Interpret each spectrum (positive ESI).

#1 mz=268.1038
* 84.081,2.35
* 91.055,2.01
* 110.034,5.94 = C4H4N3O+ (C6H10N2O3 lost)
* 119.040,2.33
* 119.049,2.99
* 123.044,4.91 = C7H7O2+ (C3H7N5O2 lost)
* 130.087,2.21
* 135.030,9.16 = C5H3N4O+ (C5H11NO3 lost)
* 136.064,20.43
* 137.046,100.00 = C5H5N4O+ (C5H9NO3 lost)
* 137.078,2.26
* 138.048,6.63
* 147.044,3.23
* 150.055,2.16
* 152.057,98.29 = C5H6N5O+ (C5H8O3 lost)
* 153.042,7.65
* 165.054,8.51
* 182.081,3.65
What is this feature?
[M+H]+ of C10H13N5O4; best candidate, uncertain: Adenosine, Nc1ncnc2c1ncn2C1OC(CO)C(O)C1O. Class: Purine nucleosides. tR 0.8 min.
Structure candidates for C10H13N5O4 [M+H]+, most likely first: Adenosine, Nc1ncnc2c1ncn2C1OC(CO)C(O)C1O, p=62%; 2'-Deoxyguanosine, N=c1nc(O)c2ncn(C3CC(O)C(CO)O3)c2[nH]1, p=3%; none of these, p=35%

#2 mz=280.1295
* 70.067,2.38
* 84.044,2.44
* 87.056,2.53
* 103.054,6.17 = C8H7+ (C5H11N3O4 lost)
* 110.034,2.70
* 120.080,100.00 = C8H10N+ (C5H8N2O4 lost)
* 121.083,9.12
* 130.085,2.61
* 133.034,2.07
* 133.063,4.17
* 135.029,10.10
* 136.063,3.67
* 150.062,2.44
* 152.056,65.04
* 153.041,3.48
* 190.069,4.26
* 217.096,2.55
* 218.091,2.11
Annotation?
Tentatively Phe-Asn, NC(=O)CC(NC(=O)C(N)Cc1ccccc1)C(=O)O or a related isomer (C13H17N3O4, [M+H]+). tR 0.8 min.
Structure candidates for C13H17N3O4 [M+H]+, most likely first: Phe-Asn, NC(=O)CC(NC(=O)C(N)Cc1ccccc1)C(=O)O, p=69%; none of these, p=31%

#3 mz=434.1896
* 72.082,6.20 = C4H10N+
* 84.081,6.64 = C5H10N+
* 86.096,8.17 = C5H12N+
* 112.040,9.32
* 120.079,7.47 = C8H10N+
* 127.088,23.18
* 137.053,7.34
* 145.061,7.15 = C5H9N2O3+
* 151.088,6.64
* 152.058,17.81
* 169.095,50.83
* 174.035,7.60
* 175.117,6.83 = C6H15N4O2+
* 193.048,6.45
* 201.068,31.42
* 215.086,7.98
* 257.193,7.73
* 272.147,12.01
* 289.168,8.30 = C12H25N4O2S+ (C5H7NO2S lost)
* 304.114,6.83 = C12H22N3O2S2+ (C5H10N2O2 lost)
* 306.129,12.32
* 323.157,18.40 = C12H27N4O2S2+ (C5H5NO2 lost)
* 350.224,7.73
* 389.168,7.03 = C16H29N4O3S2+ (CH3NO lost)
* 392.180,23.50 = C15H30N5O3S2+ (C2H2O lost)
* 432.137,7.09
* 432.251,6.71
* 434.190,100.00 = C17H32N5O4S2+ precursor
What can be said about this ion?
C17H32N5O4S2+; most likely C17H31N5O4S2 as [M+H]+. No structure assigned. This scan alone may not settle the call. tR 0.8 min.

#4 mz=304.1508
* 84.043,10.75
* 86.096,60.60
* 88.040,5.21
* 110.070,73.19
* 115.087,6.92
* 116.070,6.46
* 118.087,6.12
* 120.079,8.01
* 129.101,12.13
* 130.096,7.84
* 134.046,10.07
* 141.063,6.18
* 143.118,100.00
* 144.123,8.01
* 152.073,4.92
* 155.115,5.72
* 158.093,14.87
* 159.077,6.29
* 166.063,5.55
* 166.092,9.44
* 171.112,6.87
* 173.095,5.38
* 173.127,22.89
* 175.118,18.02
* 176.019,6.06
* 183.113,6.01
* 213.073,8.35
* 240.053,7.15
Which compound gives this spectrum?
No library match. Candidate ion formulas, none certain: C12H22N3O6+ 0.16. Mass differences fit C6H10O4 to 158.093. By mass alone: 130.096 C5H12N3O+, 118.087 C5H12NO2+, 116.070 C5H10NO2+, 115.087 C5H11N2O+, 86.096 C5H12N+. Often a marker: 86.096 (leucine or isoleucine immonium); isomers are possible. tR 0.9 min.

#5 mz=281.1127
* 70.066,6.12 = C4H8N+
* 84.043,2.76
* 84.081,3.16
* 103.055,10.18 = C8H7+ (C5H10N2O5 lost)
* 110.071,4.87
* 120.081,100.00 = C8H10N+ (C5H7NO5 lost)
* 121.084,5.58
* 123.043,4.52 = C7H7O2+ (C6H10N2O3 lost)
* 129.103,2.92
* 130.063,2.19
* 130.086,3.00
* 133.032,2.98
* 136.076,14.50 = C8H10NO+ (C5H7NO4 lost)
* 146.058,2.35
* 150.078,10.85
* 156.047,2.09
* 158.056,2.98
* 165.055,4.81 = C9H9O3+ (C4H8N2O2 lost)
* 173.072,3.85
* 174.021,3.67
* 174.055,3.14
* 180.113,2.27
* 182.082,2.13
Best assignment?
C13H17N2O5+; most likely C13H16N2O5 as [M+H]+. No structure assigned. Class: Carboxylic acids and derivatives. tR 0.9 min.
Structure candidates for C13H16N2O5 [M+H]+, most likely first: H-phe-asp-oh, NC(Cc1ccccc1)C(=O)NC(CC(=O)O)C(=O)O, p=46%; none of these, p=54%

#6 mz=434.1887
* 70.065,4.48 = C4H8N+
* 84.081,6.23 = C5H10N+
* 86.097,4.74 = C5H12N+
* 102.057,7.08
* 110.071,5.63 = C5H8N3+
* 112.039,4.35 = C5H6NO2+
* 112.111,5.55 = C7H14N+
* 120.081,10.75 = C8H10N+
* 127.088,14.84
* 133.060,4.74 = C4H9N2O3+
* 159.075,4.78 = C6H11N2O3+
* 166.088,5.46 = C6H16NO2S+
* 169.097,38.65 = C8H13N2O2+
* 170.099,6.95
* 183.112,6.40 = C9H15N2O2+
* 201.069,29.30
* 240.176,4.39 = C14H26NS+ (C3H6N4O4S lost)
* 257.196,6.35 = C12H25N4O2+ (C5H7NO2S2 lost)
* 272.145,6.10
* 289.169,9.09 = C12H25N4O2S+ (C5H7NO2S lost)
* 306.128,7.64
* 323.158,18.69 = C12H27N4O2S2+ (C5H5NO2 lost)
* 347.154,5.37
* 374.164,4.78 = C15H28N5O2S2+ (C2H4O2 lost)
* 392.180,12.96 = C15H30N5O3S2+ (C2H2O lost)
* 416.176,13.95 = C17H30N5O3S2+ (H2O lost)
* 417.163,13.61 = C17H29N4O4S2+ (NH3 lost)
* 434.188,100.00 = C17H32N5O4S2+ precursor
Identity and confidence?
C17H32N5O4S2+; most likely C17H31N5O4S2 as [M+H]+. No structure assigned. This scan alone may not settle the call. tR 1.0 min.

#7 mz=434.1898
* 72.079,3.79
* 86.098,6.37
* 112.040,4.46 = C5H6NO2+
* 120.080,6.30 = C8H10N+
* 127.085,14.09
* 159.062,4.83
* 169.096,47.56 = C8H13N2O2+
* 170.099,5.33
* 183.110,5.20 = C4H15N4O4+
* 198.160,5.36 = C10H20N3O+
* 201.069,27.91
* 202.075,6.81
* 235.059,6.30
* 240.173,8.42
* 257.198,9.02
* 260.143,4.03 = C11H22N3O2S+ (C6H10N2O2S lost)
* 267.182,3.92
* 272.142,9.02 = C12H22N3O2S+ (C5H10N2O2S lost)
* 289.169,8.05 = C12H25N4O2S+ (C5H7NO2S lost)
* 306.129,7.18
* 323.155,14.69
* 347.154,3.72
* 374.168,9.36 = C15H28N5O2S2+ (C2H4O2 lost)
* 375.163,4.46
* 392.180,10.77 = C15H30N5O3S2+ (C2H2O lost)
* 393.182,3.89
* 416.178,11.94 = C17H30N5O3S2+ (H2O lost)
* 434.189,100.00 = C17H32N5O4S2+ precursor
What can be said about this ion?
C17H32N5O4S2+; most likely C17H31N5O4S2 as [M+H]+. No structure assigned. This scan alone may not settle the call. tR 1.1 min.

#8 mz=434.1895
* 86.096,4.67 = C5H12N+
* 112.039,3.69 = C5H6NO2+
* 112.113,5.41
* 127.086,16.50 = C6H11N2O+
* 159.059,10.16 = C6H11N2OS+
* 169.097,38.35 = C8H13N2O2+
* 183.114,5.65
* 198.160,3.68 = C10H20N3O+
* 201.068,28.83
* 215.085,4.07
* 218.097,3.16
* 235.057,8.03
* 240.171,7.01 = C12H22N3O2+ (C5H10N2O2S2 lost)
* 257.199,5.70
* 266.097,3.75 = C9H20N3O2S2+ (C8H12N2O2 lost)
* 267.180,3.53 = C13H23N4O2+ (C4H9NO2S2 lost)
* 272.144,6.69
* 289.171,9.90
* 304.116,5.38
* 306.131,6.24
* 323.157,16.85 = C12H27N4O2S2+ (C5H5NO2 lost)
* 347.156,4.22 = C14H27N4O2S2+ (C3H5NO2 lost)
* 374.167,8.53 = C15H28N5O2S2+ (C2H4O2 lost)
* 375.152,5.74 = C15H27N4O3S2+ (C2H5NO lost)
* 392.179,18.51 = C15H30N5O3S2+ (C2H2O lost)
* 406.195,3.86 = C16H32N5O3S2+ (CO lost)
* 416.179,8.91 = C17H30N5O3S2+ (H2O lost)
* 434.190,100.00 = C17H32N5O4S2+ precursor
What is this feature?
C17H32N5O4S2+; most likely C17H31N5O4S2 as [M+H]+. No structure assigned. Class: Carboxylic acids and derivatives. tR 1.1 min.

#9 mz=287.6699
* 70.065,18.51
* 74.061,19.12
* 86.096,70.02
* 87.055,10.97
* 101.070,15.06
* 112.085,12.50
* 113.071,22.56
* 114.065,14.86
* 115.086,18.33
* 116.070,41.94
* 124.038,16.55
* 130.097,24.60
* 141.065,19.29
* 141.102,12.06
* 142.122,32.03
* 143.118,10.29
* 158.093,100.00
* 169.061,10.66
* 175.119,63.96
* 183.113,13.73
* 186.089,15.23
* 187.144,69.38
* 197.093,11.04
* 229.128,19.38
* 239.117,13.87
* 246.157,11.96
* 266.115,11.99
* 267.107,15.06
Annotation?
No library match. No confident formula. By mass alone: 87.055 C3H7N2O+, 86.096 C5H12N+, 74.061 C3H8NO+, 70.065 C4H8N+. Often a marker: 86.096 (leucine or isoleucine immonium), 70.065 (proline immonium); isomers are possible. tR 1.5 min.

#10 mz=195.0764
* 92.049,27.20 = C6H6N+ (C3H5NO3 lost)
* 93.054,3.59
* 107.051,6.17
* 110.060,3.52
* 120.044,100.00 = C7H6NO+ (C2H5NO2 lost)
* 120.081,3.96
* 121.028,9.80 = C7H5O2+ (C2H6N2O lost)
* 121.047,4.59
* 135.045,10.38 = C8H7O2+ (CH4N2O lost)
* 137.111,4.07
* 150.970,3.96
* 174.987,6.24
Best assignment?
Likely 4-Aminohippuric acid, Nc1ccc(C(=O)NCC(=O)O)cc1 (C9H10N2O3, [M+H]+). Class: Benzene and substituted derivatives. tR 1.6 min.
Structure candidates for C9H10N2O3 [M+H]+, most likely first: 4-Aminohippuric acid, Nc1ccc(C(=O)NCC(=O)O)cc1, p=81%; none of these, p=19%

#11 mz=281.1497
* 72.081,29.91 = C4H10N+
* 84.081,7.91 = C5H10N+ (C9H11NO4 lost)
* 91.055,15.08 = C7H7+ (C7H14N2O4 lost)
* 103.055,8.41 = C8H7+ (C6H14N2O4 lost)
* 110.072,7.98
* 119.049,21.74 = C8H7O+ (C6H14N2O3 lost)
* 120.079,28.10 = C8H10N+ (C6H11NO4 lost)
* 123.044,14.89 = C7H7O2+ (C7H14N2O2 lost)
* 130.064,4.92 = C9H8N+ (C5H13NO4 lost)
* 136.076,100.00 = C8H10NO+ (C6H11NO3 lost)
* 137.043,7.48
* 137.077,5.29
* 149.025,5.61
* 165.054,31.71 = C9H9O3+ (C5H12N2O lost)
* 182.080,14.89 = C9H12NO3+ (C5H9NO lost)
* 203.938,5.23
* 244.049,6.41
Annotation?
C14H21N2O4+; most likely C14H20N2O4 as [M+H]+. No structure assigned. Class: Carboxylic acids and derivatives. tR 1.7 min.
Structure candidates for C14H20N2O4 [M+H]+, most likely first: Val-Tyr, CC(C)C(N)C(=O)NC(Cc1ccc(O)cc1)C(=O)O, p=30%; CCCC(N)C(=O)NC(Cc1ccc(O)cc1)C(=O)O, p=4%; none of these, p=66%

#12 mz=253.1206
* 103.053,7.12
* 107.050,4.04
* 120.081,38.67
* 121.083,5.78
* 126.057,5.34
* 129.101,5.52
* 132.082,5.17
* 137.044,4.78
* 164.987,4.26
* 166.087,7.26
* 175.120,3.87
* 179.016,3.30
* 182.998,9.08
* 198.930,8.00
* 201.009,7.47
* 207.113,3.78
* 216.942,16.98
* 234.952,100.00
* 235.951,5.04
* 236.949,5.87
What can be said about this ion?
Ion formula probably C12H17N2O4+. Much of the strong signal is not assigned to this ion. tR 1.8 min.

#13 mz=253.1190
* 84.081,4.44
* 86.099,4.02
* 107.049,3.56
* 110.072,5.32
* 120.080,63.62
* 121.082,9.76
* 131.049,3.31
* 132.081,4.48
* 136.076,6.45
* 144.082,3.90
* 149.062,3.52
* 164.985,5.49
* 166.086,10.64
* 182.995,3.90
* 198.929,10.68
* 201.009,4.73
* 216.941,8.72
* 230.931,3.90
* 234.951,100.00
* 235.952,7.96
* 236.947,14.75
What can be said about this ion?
Ion formula probably C12H17N2O4+. Much of the strong signal is not assigned to this ion. tR 1.8 min.

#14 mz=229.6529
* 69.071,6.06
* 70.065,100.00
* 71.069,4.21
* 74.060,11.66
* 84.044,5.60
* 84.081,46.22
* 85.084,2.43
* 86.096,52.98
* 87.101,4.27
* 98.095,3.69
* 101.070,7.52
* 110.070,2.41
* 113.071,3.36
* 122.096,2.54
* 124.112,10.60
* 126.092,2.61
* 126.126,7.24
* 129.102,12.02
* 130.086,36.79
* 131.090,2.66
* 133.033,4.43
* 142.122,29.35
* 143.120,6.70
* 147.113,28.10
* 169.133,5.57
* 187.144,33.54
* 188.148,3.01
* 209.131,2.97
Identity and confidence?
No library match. No confident formula. tR 1.9 min.

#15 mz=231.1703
* 69.071,8.56 = C5H9+ (C6H14N2O3 lost)
* 70.066,29.10 = C4H8N+ (C7H15NO3 lost)
* 71.070,6.41
* 72.081,4.11 = C4H10N+ (C7H13NO3 lost)
* 84.045,5.31 = C4H6NO+ (C7H17NO2 lost)
* 84.080,24.98 = C5H10N+ (C6H13NO3 lost)
* 84.959,9.81
* 86.096,100.00 = C5H12N+ (C6H11NO3 lost)
* 87.099,5.12
* 96.080,5.12 = C6H10N+ (C5H13NO3 lost)
* 107.048,8.18 = C7H7O+ (C4H16N2O2 lost)
* 109.065,3.97
* 110.072,4.93
* 130.087,8.71 = C6H12NO2+ (C5H11NO lost)
* 142.121,12.39 = C8H16NO+ (C3H7NO2 lost)
* 159.028,5.36
* 163.029,4.74
* 170.963,4.16
* 184.102,5.88
What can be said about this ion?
C11H23N2O3+; most likely C11H22N2O3 as [M+H]+. No structure assigned. Class: Carboxylic acids and derivatives. tR 2.0 min.
Structure candidates for C11H22N2O3 [M+H]+, most likely first: H-Ile-Val-OH, CCC(C)C(N)C(=O)NC(C(=O)O)C(C)C, p=11%; Leucylvaline, CC(C)CC(N)C(=O)NC(C(=O)O)C(C)C, p=4%; 2-[(3-amino-2-methylbutanoyl)amino]-3-methylpentanoic acid, CCC(C)C(NC(=O)C(C)C(C)N)C(=O)O, p=3%; none of these, p=82%

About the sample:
Organism or sample type: Mus musculus
Acquired on: maXis
Study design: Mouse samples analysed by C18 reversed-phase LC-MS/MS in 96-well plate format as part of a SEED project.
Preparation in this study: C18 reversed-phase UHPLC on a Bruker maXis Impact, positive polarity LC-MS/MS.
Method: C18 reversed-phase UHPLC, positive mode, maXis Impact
Project: SEED - select analysis files
Accession: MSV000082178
